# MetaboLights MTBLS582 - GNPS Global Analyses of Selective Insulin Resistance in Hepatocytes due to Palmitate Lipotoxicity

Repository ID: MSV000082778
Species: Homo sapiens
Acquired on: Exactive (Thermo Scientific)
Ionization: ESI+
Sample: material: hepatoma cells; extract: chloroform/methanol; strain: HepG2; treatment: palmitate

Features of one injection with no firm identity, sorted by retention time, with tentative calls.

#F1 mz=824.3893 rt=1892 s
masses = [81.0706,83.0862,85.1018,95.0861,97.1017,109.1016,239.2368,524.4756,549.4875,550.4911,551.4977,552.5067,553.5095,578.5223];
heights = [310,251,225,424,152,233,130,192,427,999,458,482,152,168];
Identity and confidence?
By mass alone: 109.1016 C8H13+, 97.1017 C7H13+, 95.0861 C7H11+, 85.1018 C6H13+, 83.0862 C6H11+, 81.0706 C6H9+.

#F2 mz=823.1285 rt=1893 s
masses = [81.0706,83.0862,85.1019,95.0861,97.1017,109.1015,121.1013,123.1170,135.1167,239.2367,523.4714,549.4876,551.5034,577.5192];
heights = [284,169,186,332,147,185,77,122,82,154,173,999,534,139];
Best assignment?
By mass alone: 123.1170 C9H15+, 121.1013 C9H13+, 109.1015 C8H13+, 97.1017 C7H13+, 95.0861 C7H11+, 85.1019 C6H13+, 83.0862 C6H11+, 81.0706 C6H9+.

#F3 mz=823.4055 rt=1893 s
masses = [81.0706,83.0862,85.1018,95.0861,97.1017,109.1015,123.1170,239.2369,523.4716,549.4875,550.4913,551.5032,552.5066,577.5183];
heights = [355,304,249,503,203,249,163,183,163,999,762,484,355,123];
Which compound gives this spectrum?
By mass alone: 123.1170 C9H15+, 109.1015 C8H13+, 97.1017 C7H13+, 95.0861 C7H11+, 85.1018 C6H13+, 83.0862 C6H11+, 81.0706 C6H9+.

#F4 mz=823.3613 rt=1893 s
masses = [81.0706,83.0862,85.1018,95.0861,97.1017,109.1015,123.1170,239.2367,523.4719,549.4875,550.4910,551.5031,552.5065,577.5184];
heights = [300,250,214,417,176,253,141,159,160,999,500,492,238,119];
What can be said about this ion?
By mass alone: 123.1170 C9H15+, 109.1015 C8H13+, 97.1017 C7H13+, 95.0861 C7H11+, 85.1018 C6H13+, 83.0862 C6H11+, 81.0706 C6H9+.

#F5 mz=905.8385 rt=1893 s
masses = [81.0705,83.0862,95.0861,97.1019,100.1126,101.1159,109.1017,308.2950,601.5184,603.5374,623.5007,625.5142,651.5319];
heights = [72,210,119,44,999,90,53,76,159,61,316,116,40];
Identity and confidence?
Ion formula probably C57H110NO6+. The selected precursor is its M+1 isotope peak. Confidence 0.83.

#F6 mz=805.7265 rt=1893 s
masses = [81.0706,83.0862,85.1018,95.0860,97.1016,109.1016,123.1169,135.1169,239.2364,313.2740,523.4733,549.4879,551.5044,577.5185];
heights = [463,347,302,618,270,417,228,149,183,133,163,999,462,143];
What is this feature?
Ion formula probably C51H97O6+. Confidence 0.80.
Fragment ions: 551.5044 = C35H67O4+ | 523.4733 = C33H63O4+ | 313.2740 = C19H37O3+ | 135.1169 = C10H15+ | 123.1169 = C9H15+ | 109.1016 = C8H13+ | 97.1016 = C7H13+ | 95.0860 = C7H11+ | 85.1018 = C6H13+ | 83.0862 = C6H11+ | 81.0706 = C6H9+

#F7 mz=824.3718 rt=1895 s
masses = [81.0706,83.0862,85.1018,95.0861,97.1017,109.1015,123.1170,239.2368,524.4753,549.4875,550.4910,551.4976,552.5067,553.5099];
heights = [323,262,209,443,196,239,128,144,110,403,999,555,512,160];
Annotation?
By mass alone: 123.1170 C9H15+, 109.1015 C8H13+, 97.1017 C7H13+, 95.0861 C7H11+, 85.1018 C6H13+, 83.0862 C6H11+, 81.0706 C6H9+.

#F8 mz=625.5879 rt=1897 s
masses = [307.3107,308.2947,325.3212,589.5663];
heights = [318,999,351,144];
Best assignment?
Ion formula C38H77N2O4+; adduct and structure open.

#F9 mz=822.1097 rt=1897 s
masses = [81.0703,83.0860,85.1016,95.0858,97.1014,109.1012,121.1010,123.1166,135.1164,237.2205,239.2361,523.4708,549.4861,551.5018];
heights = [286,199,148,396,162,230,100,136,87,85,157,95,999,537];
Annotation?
By mass alone: 109.1012 C8H13+, 97.1014 C7H13+, 95.0858 C7H11+, 85.1016 C6H13+, 83.0860 C6H11+, 81.0703 C6H9+.

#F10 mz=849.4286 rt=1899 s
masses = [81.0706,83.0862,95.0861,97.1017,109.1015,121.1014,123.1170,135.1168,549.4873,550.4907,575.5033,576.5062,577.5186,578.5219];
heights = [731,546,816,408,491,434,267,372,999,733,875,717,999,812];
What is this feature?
By mass alone: 135.1168 C10H15+, 123.1170 C9H15+, 121.1014 C9H13+, 109.1015 C8H13+, 97.1017 C7H13+, 95.0861 C7H11+, 83.0862 C6H11+, 81.0706 C6H9+.

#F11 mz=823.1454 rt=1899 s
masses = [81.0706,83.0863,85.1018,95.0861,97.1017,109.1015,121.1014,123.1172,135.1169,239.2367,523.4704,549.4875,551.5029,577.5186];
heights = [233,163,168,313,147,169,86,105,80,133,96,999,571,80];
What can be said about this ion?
By mass alone: 135.1169 C10H15+, 123.1172 C9H15+, 121.1014 C9H13+, 109.1015 C8H13+, 97.1017 C7H13+, 95.0861 C7H11+, 85.1018 C6H13+, 83.0863 C6H11+, 81.0706 C6H9+.

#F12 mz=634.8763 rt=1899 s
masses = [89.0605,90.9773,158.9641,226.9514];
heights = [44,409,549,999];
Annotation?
Likely inorganic or metal-containing ion. Confidence 0.80.

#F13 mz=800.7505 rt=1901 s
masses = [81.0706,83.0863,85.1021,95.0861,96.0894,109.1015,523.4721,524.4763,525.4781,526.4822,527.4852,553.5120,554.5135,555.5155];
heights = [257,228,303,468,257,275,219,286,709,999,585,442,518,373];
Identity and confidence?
By mass alone: 109.1015 C8H13+, 95.0861 C7H11+, 85.1021 C6H13+, 83.0863 C6H11+, 81.0706 C6H9+.

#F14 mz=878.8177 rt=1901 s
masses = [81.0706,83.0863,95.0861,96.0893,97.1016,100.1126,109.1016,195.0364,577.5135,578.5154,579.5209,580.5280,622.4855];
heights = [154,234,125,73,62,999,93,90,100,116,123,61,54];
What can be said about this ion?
By mass alone: 109.1016 C8H13+, 100.1126 C6H14N+, 97.1016 C7H13+, 95.0861 C7H11+, 83.0863 C6H11+, 81.0706 C6H9+.

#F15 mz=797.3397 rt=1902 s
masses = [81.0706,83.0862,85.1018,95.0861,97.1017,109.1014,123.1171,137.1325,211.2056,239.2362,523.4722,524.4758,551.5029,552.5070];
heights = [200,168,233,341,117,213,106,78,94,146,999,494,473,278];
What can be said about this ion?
By mass alone: 137.1325 C10H17+, 123.1171 C9H15+, 109.1014 C8H13+, 97.1017 C7H13+, 95.0861 C7H11+, 85.1018 C6H13+, 83.0862 C6H11+, 81.0706 C6H9+.

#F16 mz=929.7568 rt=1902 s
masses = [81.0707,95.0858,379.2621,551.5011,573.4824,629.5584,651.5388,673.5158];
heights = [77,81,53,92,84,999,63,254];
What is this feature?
Ion formula C59H102NaO6+; adduct and structure open. This ion alone may not settle the call.

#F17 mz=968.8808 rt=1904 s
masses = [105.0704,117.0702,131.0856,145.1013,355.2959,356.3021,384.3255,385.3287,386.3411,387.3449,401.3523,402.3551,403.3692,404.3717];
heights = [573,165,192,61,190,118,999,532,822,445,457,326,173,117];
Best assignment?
By mass alone: 145.1013 C11H13+, 131.0856 C10H11+, 117.0702 C9H9+, 105.0704 C8H9+.

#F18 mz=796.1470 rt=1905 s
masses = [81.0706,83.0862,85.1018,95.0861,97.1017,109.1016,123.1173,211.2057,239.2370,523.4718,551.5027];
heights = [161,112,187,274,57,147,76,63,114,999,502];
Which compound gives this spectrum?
By mass alone: 123.1173 C9H15+, 109.1016 C8H13+, 97.1017 C7H13+, 95.0861 C7H11+, 85.1018 C6H13+, 83.0862 C6H11+, 81.0706 C6H9+.

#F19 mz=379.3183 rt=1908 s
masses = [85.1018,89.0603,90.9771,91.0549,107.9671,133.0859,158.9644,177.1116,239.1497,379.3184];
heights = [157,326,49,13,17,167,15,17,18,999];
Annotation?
Ion formula probably C22H44NaO3+. Confidence 0.59.
Fragment ions: 379.3184 = C22H44NaO3+ precursor | 91.0549 = C7H7+ | 85.1018 = C6H13+

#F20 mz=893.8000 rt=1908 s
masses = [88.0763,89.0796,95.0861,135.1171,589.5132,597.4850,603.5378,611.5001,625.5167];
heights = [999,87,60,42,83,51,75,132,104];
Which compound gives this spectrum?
By mass alone: 95.0861 C7H11+, 88.0763 C4H10NO+.

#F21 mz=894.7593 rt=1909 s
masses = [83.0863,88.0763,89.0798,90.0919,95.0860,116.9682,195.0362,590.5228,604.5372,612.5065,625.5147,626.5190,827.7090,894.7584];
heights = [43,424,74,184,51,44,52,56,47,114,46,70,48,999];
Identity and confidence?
Ion formula probably C56H102NaO6+. The selected precursor is its M+1 isotope peak.

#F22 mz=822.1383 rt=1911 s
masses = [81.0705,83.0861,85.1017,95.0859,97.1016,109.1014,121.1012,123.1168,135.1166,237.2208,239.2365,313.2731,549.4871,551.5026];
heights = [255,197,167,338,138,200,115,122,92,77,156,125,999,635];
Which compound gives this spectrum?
By mass alone: 123.1168 C9H15+, 121.1012 C9H13+, 109.1014 C8H13+, 97.1016 C7H13+, 95.0859 C7H11+, 85.1017 C6H13+, 83.0861 C6H11+, 81.0705 C6H9+.

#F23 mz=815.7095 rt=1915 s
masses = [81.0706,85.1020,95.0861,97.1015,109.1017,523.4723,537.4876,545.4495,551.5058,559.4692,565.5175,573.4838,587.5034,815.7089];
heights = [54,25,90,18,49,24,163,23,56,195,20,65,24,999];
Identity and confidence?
Ion formula C50H96NaO6+; adduct and structure open. Likely class: Glycerolipids. Confidence 0.98.
Fragment ions: 815.7089 = C50H96NaO6+ precursor | 587.5034 = C36H68NaO4+ | 565.5175 = C34H70NaO4+ | 551.5058 = C35H67O4+ | 537.4876 = C32H66NaO4+ | 109.1017 = C8H13+ | 97.1015 = C7H13+ | 95.0861 = C7H11+ | 85.1020 = C6H13+ | 81.0706 = C6H9+

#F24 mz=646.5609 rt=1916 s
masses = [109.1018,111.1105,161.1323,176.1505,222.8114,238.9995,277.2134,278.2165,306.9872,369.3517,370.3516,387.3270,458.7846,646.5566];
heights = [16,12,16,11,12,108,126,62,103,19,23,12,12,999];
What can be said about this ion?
By mass alone: 109.1018 C8H13+.

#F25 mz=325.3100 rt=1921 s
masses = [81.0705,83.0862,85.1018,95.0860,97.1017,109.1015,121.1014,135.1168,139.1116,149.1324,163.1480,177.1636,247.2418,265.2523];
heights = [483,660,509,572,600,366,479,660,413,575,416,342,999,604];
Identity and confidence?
By mass alone: 121.1014 C9H13+, 109.1015 C8H13+, 97.1017 C7H13+, 95.0860 C7H11+, 85.1018 C6H13+, 83.0862 C6H11+, 81.0705 C6H9+.

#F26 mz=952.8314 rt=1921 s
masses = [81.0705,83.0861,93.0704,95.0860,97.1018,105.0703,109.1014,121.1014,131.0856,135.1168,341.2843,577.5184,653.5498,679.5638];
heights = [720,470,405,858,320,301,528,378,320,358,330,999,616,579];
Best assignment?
Ion formula C61H110NO6+; adduct and structure open. Confidence 1.00.
Fragment ions: 341.2843 = C24H37O+ | 135.1168 = C10H15+ | 131.0856 = C10H11+ | 121.1014 = C9H13+ | 109.1014 = C8H13+ | 105.0703 = C8H9+ | 97.1018 = C7H13+ | 95.0860 = C7H11+ | 93.0704 = C7H9+ | 83.0861 = C6H11+ | 81.0705 = C6H9+

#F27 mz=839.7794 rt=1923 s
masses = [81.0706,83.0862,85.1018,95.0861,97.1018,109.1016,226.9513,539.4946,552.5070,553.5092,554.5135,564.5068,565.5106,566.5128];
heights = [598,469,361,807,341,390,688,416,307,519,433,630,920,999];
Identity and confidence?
Ion formula probably C51H103N2O6+. This ion alone may not settle the call. Confidence 0.88.
Fragment ions: 109.1016 = C8H13+ | 97.1018 = C7H13+ | 95.0861 = C7H11+ | 85.1018 = C6H13+ | 83.0862 = C6H11+ | 81.0706 = C6H9+

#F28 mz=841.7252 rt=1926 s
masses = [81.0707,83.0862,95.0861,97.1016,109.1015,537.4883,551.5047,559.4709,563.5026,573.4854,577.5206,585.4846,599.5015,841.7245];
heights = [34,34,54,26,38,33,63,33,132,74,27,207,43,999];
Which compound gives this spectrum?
Ion formula C52H98NaO6+; adduct and structure open. Confidence 0.96.
Fragment ions: 841.7245 = C52H98NaO6+ precursor | 599.5015 = C37H68NaO4+ | 563.5026 = C34H68NaO4+ | 559.4709 = C34H64NaO4+ | 109.1015 = C8H13+ | 97.1016 = C7H13+ | 95.0861 = C7H11+ | 83.0862 = C6H11+ | 81.0707 = C6H9+

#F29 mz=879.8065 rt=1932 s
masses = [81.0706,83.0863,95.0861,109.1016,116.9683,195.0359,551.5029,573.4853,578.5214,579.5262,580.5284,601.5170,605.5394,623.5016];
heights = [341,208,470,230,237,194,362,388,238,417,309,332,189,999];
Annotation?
By mass alone: 109.1016 C8H13+, 95.0861 C7H11+, 83.0863 C6H11+, 81.0706 C6H9+.
